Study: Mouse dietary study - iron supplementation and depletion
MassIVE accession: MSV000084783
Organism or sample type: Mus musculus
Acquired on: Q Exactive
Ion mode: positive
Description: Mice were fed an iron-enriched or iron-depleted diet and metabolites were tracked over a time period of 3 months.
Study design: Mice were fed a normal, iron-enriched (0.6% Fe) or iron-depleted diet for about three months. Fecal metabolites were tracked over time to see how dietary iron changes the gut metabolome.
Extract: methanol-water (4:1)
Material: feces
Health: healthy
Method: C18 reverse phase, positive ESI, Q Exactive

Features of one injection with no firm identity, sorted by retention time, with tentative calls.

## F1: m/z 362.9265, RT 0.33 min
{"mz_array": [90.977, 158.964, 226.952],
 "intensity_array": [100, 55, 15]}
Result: Likely salt cluster ion: C5H5O10Na6+.

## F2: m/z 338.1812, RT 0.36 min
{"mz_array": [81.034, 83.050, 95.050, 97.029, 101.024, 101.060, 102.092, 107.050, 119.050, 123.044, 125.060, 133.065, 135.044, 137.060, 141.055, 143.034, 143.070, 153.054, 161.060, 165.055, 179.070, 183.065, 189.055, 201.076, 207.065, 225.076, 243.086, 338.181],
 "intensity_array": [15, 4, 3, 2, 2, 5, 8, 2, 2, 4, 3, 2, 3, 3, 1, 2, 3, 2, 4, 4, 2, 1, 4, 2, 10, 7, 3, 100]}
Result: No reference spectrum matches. No confident formula. By mass alone: 102.092 C5H12NO+, 101.060 C5H9O2+, 101.024 C4H5O3+, 97.029 C5H5O2+, 95.050 C6H7O+, 83.050 C5H7O+, 81.034 C5H5O+.

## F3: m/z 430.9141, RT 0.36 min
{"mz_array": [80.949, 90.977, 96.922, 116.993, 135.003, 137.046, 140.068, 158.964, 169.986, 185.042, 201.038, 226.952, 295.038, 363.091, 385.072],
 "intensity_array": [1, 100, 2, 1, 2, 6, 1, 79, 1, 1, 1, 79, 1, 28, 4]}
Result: Likely salt cluster ion: C6H6O12Na7+.

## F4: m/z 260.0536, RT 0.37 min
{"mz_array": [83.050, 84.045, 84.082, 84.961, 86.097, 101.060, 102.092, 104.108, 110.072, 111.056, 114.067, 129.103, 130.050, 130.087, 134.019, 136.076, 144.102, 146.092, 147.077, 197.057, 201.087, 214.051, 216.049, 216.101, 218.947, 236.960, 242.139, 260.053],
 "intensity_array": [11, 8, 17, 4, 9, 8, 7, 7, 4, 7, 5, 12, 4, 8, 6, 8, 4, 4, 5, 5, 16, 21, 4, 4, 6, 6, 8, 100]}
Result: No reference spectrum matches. No confident formula. By mass alone: 130.050 C5H8NO3+, 111.056 C5H7N2O+, 104.108 C5H14NO+, 101.060 C5H9O2+, 84.045 C4H6NO+, 83.050 C5H7O+. Often a marker: 104.108 (choline), 84.045 (glutamate or glutamine fragment); isomers are possible.

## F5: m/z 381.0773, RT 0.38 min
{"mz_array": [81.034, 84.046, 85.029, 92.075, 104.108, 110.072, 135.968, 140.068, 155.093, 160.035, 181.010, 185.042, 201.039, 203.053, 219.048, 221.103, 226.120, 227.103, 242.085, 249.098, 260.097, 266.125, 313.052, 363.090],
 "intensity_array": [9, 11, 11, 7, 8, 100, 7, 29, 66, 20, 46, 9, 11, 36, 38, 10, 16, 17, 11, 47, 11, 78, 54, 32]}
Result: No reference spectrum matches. No confident formula. By mass alone: 155.093 C6H11N4O+, 104.108 C5H14NO+, 85.029 C4H5O2+, 84.046 C4H6NO+, 81.034 C5H5O+.

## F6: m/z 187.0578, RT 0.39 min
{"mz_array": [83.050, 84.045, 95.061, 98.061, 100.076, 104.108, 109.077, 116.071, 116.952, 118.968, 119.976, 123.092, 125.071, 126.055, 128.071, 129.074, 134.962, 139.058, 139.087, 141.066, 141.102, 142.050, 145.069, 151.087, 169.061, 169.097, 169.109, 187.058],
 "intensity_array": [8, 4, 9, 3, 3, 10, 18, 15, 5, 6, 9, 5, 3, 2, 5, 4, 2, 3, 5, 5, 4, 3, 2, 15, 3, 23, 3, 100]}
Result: Best ion formula, uncertain: C6H12NaO5+. A better scan would help confirm this.

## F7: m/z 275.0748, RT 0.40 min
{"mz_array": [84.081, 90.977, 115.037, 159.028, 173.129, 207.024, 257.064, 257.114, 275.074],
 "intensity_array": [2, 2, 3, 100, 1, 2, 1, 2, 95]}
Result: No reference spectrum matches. Ranked ion formulas (unconfirmed): C9H16NaO8+ (score 0.11, explains 67%).

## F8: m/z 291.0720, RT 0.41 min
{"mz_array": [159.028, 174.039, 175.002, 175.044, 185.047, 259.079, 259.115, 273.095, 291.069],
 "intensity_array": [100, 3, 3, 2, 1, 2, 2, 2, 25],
 "annotation": ["C5H4N4NaO+ loss of C5H8O4", "", "", "", "", "", "", "", "C10H12N4NaO5+ (precursor)"]}
Result: [M+Na]+ of C10H12N4O5, probably Inosine, O=c1nc[nH]c2c1ncn2C1OC(CO)C(O)C1O. Class: Purine nucleosides.
Possible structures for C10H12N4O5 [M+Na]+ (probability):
- Inosine, O=c1nc[nH]c2c1ncn2C1OC(CO)C(O)C1O (78%)
- O=C1N=CN=C2C1C=NN2C1OC(CO)C(O)C1O (4%)
- not listed (18%)

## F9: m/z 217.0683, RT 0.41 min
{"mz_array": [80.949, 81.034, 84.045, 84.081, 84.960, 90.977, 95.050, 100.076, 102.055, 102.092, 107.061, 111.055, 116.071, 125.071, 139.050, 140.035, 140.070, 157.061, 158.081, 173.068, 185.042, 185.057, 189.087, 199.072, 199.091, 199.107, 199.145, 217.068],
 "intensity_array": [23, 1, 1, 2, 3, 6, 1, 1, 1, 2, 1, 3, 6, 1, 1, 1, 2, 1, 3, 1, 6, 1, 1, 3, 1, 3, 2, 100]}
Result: Best ion formula, uncertain: C7H14NaO6+. A better scan would help confirm this.

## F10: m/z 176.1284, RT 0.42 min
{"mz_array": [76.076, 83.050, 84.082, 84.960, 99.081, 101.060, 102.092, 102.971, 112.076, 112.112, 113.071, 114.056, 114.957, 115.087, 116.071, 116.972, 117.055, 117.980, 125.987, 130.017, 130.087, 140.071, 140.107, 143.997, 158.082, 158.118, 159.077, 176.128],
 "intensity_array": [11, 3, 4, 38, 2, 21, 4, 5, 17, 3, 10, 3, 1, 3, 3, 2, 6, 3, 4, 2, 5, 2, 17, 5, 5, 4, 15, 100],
 "annotation": ["C3H10NO+ loss of C5H8O2", "C5H7O+ loss of C3H11NO2", "C5H10N+ loss of C3H8O3", "", "C6H11O+ loss of C2H7NO2", "C5H9O2+ loss of C3H9NO", "C5H12NO+ loss of C3H6O2", "", "C6H10NO+ loss of C2H8O2", "C7H14N+ loss of CH2O2 + H2O", "", "C5H8NO2+ loss of C3H10O", "", "", "C5H10NO2+ loss of C3H8O", "", "C5H9O3+ loss of C3H9N", "", "", "", "C6H12NO2+ loss of C2H6O", "", "C8H14NO+ loss of 2 H2O", "", "", "C8H16NO2+ loss of H2O", "", "C8H18NO3+ (precursor)"]}
Result: Likely formula C8H17NO3 ([M+H]+, ion C8H18NO3+).
Possible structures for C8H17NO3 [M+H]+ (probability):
- 5-(3-hydroxypropylamino)pentanoic acid, O=C(O)CCCCNCCCO (15%)
- not listed (85%)

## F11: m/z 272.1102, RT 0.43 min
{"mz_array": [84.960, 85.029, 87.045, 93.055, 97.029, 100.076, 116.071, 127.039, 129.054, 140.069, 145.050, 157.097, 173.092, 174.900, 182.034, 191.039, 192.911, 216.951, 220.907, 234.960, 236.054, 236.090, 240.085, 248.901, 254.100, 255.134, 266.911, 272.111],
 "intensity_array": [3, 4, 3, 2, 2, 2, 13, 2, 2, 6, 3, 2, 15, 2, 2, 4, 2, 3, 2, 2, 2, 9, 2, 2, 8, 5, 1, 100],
 "annotation": ["", "C4H5O2+ loss of C6H14NNaO4", "C4H7O2+ loss of C6H12NNaO4", "C3H9O3+ loss of C7H10NNaO3", "C5H5O2+ loss of C5H14NNaO4", "C5H10NO+ loss of C5H9NaO5", "C5H10NO2+ loss of C5H9NaO4", "C6H7O3+ loss of C4H12NNaO3", "", "C5H11NNaO2+ loss of C5H8O4", "C6H9O4+ loss of C4H10NNaO2", "", "", "", "", "", "", "", "", "", "", "", "C9H15NNaO5+ loss of CH4O", "", "C10H17NNaO5+ loss of H2O", "", "", "C10H19NNaO6+ (precursor)"]}
Result: Likely formula C10H19NO6 ([M+Na]+, ion C10H19NNaO6+). Another ion of the same compound would help confirm this.

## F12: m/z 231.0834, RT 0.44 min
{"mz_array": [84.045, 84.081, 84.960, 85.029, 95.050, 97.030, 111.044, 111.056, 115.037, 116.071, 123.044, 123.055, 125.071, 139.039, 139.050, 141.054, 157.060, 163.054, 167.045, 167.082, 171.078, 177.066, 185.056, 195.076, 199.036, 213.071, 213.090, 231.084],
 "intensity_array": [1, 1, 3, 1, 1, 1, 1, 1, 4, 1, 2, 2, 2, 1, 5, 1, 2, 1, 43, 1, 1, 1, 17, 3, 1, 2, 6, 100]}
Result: Best ion formula, uncertain: C8H16NaO6+. The call may need more than this one scan.

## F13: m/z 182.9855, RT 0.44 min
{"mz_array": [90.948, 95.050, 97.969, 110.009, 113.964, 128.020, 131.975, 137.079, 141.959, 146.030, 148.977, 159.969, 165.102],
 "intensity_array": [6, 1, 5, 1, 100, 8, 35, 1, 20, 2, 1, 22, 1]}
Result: Likely inorganic or metal-containing ion.

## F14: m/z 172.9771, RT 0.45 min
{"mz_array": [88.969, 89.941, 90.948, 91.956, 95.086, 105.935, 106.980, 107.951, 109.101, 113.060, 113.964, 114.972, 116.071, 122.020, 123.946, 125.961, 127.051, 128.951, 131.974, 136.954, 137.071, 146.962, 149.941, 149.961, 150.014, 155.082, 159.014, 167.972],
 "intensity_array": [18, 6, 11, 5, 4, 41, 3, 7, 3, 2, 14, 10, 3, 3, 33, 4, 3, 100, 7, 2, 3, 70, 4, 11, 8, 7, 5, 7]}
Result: Likely inorganic or metal-containing ion.

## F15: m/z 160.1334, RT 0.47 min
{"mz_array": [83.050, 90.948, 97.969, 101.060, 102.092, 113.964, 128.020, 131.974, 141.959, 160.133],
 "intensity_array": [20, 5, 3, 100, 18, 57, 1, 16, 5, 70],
 "annotation": ["C5H7O+ loss of C3H11NO", "", "", "C5H9O2+ loss of C3H9N", "C5H12NO+ loss of C3H6O", "", "", "", "", "C8H18NO2+ (precursor)"]}
Result: Best ion formula, uncertain: C8H18NO2+.
Possible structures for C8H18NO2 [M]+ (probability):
- (2-hydroxy-4-oxopentyl)-trimethylazanium, CC(=O)CC(O)C[N+](C)(C)C (41%)
- not listed (59%)
